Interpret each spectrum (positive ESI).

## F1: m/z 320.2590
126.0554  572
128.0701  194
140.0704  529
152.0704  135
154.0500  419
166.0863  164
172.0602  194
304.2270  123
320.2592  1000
Low-mass fragments fit 126.0554 C6H8NO2+. Formula: undetermined. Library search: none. Elutes at 16.1 min.

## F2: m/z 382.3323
90.0555  41 C3H8NO2+
104.0708  1000 C4H10NO2+
105.0741  40
116.0701  39
118.0862  256 C5H12NO2+
162.0763  39
350.3060  36
382.3315  247 precursor
Tentatively the lipid FA 20:1 amide of alanine (C23H43NO3, [M+H]+). (p = 0.78). Elutes at 16.1 min.

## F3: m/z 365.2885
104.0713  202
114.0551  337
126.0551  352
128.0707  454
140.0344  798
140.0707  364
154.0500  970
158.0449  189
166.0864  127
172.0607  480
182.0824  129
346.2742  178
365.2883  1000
Ion formula probably C22H38NO3+. The selected precursor is its M+1 isotope peak. (p = 0.68). Elutes at 16.1 min.

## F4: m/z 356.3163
104.0709  1000 C4H10NO2+
118.0863  245 C5H12NO2+
128.0716  107
154.0502  340
172.0609  122
336.2532  165
354.2651  355
Ion formula probably C21H42NO3+. (p = 0.58). Elutes at 16.2 min.

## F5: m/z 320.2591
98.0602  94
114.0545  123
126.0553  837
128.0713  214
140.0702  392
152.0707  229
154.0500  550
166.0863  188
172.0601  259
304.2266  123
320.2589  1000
Low-mass fragments fit 152.0707 C8H10NO2+, 128.0713 C6H10NO2+, 126.0553 C6H8NO2+, 114.0545 C5H8NO2+. Formula: undetermined. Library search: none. Elutes at 16.2 min.

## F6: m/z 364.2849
112.0393  43 C5H6NO2+
114.0551  250 C5H8NO2+
126.0551  150 C6H8NO2+
128.0703  21 C6H10NO2+
140.0342  507 C6H6NO3+
140.0706  29 C7H10NO2+
141.0376  31
152.0706  62 C8H10NO2+
154.0500  50 C7H8NO3+
156.0654  31 C7H10NO3+
158.0448  147
168.0656  63 C8H10NO3+
172.0605  18
180.1019  17
346.2748  65 C22H36NO2+ (H2O lost)
362.2601  18
364.2851  1000 precursor
Likely formula C22H37NO3 ([M+H]+, ion C22H38NO3+). (p = 0.82). Elutes at 16.2 min.

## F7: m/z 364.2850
83.0134  14
95.0861  14
112.0396  38 C5H6NO2+
114.0551  229 C5H8NO2+
126.0552  137 C6H8NO2+
128.0707  33 C6H10NO2+
140.0343  456 C6H6NO3+
140.0709  34 C7H10NO2+
141.0376  31
152.0709  51 C8H10NO2+
154.0501  82 C7H8NO3+
156.0657  28 C7H10NO3+
158.0449  123
166.0860  15
168.0657  57 C8H10NO3+
172.0610  30
180.1022  15
346.2745  59 C22H36NO2+ (H2O lost)
364.2849  1000 precursor
Likely formula C22H37NO3 ([M+H]+, ion C22H38NO3+). (p = 0.82). Elutes at 16.2 min.

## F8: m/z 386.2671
104.0709  289 C4H10NO2+
384.3467  48
386.2671  1000 precursor
Ion formula probably C22H37NNaO3+. This ion alone may not settle the call. (p = 0.82). Elutes at 16.2 min.

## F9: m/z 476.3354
104.0710  56 C4H10NO2+
394.1886  34
416.3130  34 C24H43NNaO3+ (C2H4O2 lost)
476.3351  1000 precursor
Ion formula probably C26H47NNaO5+. This ion alone may not settle the call. (p = 0.90). Elutes at 16.2 min.

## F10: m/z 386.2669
104.0707  374 C4H10NO2+
105.0740  19
384.3474  42
386.2666  1000 precursor
Ion formula probably C22H37NNaO3+. This ion alone may not settle the call. (p = 0.82). Elutes at 16.3 min.

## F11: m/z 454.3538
95.0853  52 C7H11+
104.0708  884 C4H10NO2+
109.1012  43 C8H13+
154.0475  157
291.2674  106 C20H35O+
321.2414  54 C20H33O3+
362.3052  82 C23H40NO2+ (C3H8O3 lost)
394.3318  1000 C24H44NO3+ (C2H4O2 lost)
395.3355  257
412.3416  59 C24H46NO4+ (C2H2O lost)
420.2726  56
451.3231  47
452.2952  270
454.3540  133 precursor
Likely formula C26H47NO5 ([M+H]+, ion C26H48NO5+). (p = 0.73). Elutes at 16.3 min.

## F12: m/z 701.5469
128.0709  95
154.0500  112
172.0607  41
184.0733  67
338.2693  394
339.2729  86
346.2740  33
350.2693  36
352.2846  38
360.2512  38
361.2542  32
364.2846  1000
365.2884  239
Low-mass fragments fit 154.0500 C7H8NO3+, 128.0709 C6H10NO2+. Formula: undetermined. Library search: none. Elutes at 16.3 min.

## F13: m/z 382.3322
90.0548  30
104.0709  1000 C4H10NO2+
105.0737  38
118.0869  49 C5H12NO2+
382.3321  213 precursor
Tentatively the lipid FA 20:1 amide of alanine (C23H43NO3, [M+H]+). (p = 0.78). Elutes at 16.4 min.

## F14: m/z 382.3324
90.0554  100 C3H8NO2+
104.0709  1000 C4H10NO2+
105.0738  44
118.0868  68 C5H12NO2+
380.3134  32
382.3316  212 precursor
Tentatively the lipid FA 20:1 amide of alanine (C23H43NO3, [M+H]+). (p = 0.78). Elutes at 16.5 min.

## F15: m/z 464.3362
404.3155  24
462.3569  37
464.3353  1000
Ion formula probably C25H47NNaO5+. This ion alone may not settle the call. Elutes at 16.5 min.

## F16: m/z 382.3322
90.0553  235 C3H8NO2+
104.0710  1000 C4H10NO2+
118.0864  90 C5H12NO2+
382.3322  216 precursor
Tentatively the lipid FA 20:1 amide of alanine (C23H43NO3, [M+H]+). (p = 0.78). Elutes at 16.5 min.

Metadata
Organism or sample type: Melophlus (sponge)
Preparation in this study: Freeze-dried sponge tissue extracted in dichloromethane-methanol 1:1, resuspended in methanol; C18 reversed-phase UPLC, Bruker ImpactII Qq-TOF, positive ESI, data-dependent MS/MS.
This injection: material: frozen sponge tissue; extract: dichloromethane-methanol (1:1); setting: Guam; method: C18 reversed phase, positive ESI, Bruker ImpactII Qq-TOF
Project: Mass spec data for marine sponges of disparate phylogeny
